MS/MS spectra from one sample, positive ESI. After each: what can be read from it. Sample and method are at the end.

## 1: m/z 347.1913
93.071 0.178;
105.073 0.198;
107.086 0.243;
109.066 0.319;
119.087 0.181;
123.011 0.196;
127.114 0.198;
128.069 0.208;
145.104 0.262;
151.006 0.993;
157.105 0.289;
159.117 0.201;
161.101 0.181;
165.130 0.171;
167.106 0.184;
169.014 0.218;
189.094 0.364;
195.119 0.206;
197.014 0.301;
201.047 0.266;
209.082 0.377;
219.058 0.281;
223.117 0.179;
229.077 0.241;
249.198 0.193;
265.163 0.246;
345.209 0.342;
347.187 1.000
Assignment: By mass alone: 165.130 C11H17O+, 107.086 C8H11+, 93.071 C7H9+. No confident formula. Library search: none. It comes off at 324 s.

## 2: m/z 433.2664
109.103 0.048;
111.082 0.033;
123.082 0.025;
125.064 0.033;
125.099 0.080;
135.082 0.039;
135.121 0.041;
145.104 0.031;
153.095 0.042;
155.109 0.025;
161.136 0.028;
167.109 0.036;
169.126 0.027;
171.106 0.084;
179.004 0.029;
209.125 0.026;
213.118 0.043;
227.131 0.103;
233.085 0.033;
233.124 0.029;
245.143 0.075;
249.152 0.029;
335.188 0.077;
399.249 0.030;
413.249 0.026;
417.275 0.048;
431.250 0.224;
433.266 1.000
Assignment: By mass alone: 155.109 C9H15O2+, 123.082 C8H11O+, 109.103 C8H13+. No confident formula. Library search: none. It comes off at 317 s.

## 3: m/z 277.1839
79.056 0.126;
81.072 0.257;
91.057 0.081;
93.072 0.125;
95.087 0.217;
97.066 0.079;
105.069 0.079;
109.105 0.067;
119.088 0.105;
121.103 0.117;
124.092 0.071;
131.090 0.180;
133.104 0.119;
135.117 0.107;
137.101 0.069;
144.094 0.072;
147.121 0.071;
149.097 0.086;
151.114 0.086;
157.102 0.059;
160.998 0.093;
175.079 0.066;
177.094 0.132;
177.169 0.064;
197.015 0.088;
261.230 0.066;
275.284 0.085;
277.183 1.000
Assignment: By mass alone: 151.114 C10H15O+, 121.103 C9H13+, 95.087 C7H11+, 93.072 C7H9+, 79.056 C6H7+. No confident formula. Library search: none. It comes off at 322 s.

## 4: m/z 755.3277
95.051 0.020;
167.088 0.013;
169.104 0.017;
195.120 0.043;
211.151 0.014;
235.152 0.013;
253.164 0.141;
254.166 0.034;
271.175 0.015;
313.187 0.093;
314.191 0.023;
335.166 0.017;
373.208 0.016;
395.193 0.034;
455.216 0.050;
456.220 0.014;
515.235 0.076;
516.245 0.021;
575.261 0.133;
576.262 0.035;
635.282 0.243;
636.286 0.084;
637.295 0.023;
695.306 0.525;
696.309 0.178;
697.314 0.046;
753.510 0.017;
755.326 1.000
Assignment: Precursor loses C2H4O2 to 695.306, C6H12O6 to 575.261. No confident formula. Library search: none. It comes off at 329 s.

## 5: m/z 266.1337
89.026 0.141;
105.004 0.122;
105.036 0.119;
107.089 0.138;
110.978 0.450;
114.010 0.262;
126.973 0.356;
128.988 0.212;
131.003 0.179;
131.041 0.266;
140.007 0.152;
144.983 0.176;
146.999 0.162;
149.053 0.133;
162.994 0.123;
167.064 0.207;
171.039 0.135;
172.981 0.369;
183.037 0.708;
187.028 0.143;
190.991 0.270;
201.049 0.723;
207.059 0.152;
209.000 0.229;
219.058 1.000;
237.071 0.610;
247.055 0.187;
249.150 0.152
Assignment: Precursor loses C3H9N to 207.059. No confident formula. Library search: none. It comes off at 325 s.

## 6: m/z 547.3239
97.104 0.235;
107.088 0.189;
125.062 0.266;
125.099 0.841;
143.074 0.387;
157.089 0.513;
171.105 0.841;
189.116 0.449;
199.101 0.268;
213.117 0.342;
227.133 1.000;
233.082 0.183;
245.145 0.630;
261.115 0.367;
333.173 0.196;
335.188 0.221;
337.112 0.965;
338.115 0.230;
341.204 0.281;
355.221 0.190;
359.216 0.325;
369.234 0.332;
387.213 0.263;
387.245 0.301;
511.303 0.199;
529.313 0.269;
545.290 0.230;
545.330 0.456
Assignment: Precursor loses H2O to 529.313, 2 H2O to 511.303. No confident formula. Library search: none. It comes off at 322 s.

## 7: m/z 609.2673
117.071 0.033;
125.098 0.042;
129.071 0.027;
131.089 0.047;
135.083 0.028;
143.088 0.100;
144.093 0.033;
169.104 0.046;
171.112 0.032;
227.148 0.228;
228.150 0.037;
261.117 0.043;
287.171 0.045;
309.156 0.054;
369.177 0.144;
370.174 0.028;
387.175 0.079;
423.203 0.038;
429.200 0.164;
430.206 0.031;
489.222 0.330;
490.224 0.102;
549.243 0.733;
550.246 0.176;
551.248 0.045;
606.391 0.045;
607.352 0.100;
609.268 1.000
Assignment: Precursor loses C2H4O2 to 549.243. By mass alone: 125.098 C8H13O+. No confident formula. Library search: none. It comes off at 319 s.

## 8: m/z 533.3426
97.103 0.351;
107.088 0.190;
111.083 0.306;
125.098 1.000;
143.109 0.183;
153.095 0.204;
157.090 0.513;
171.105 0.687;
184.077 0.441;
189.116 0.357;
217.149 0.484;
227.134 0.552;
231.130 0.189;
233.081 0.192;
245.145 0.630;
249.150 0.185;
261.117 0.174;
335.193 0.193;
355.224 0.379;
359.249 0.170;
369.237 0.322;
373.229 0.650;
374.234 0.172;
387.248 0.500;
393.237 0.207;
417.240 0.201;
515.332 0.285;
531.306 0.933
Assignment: Precursor loses H2O to 515.332. By mass alone: 111.083 C7H11O+, 107.088 C8H11+, 97.103 C7H13+. No confident formula. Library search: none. It comes off at 327 s.

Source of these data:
Instrument: maXis
Dose: low
Material: swab
Project: International Space Station Swab Testing - Maxis
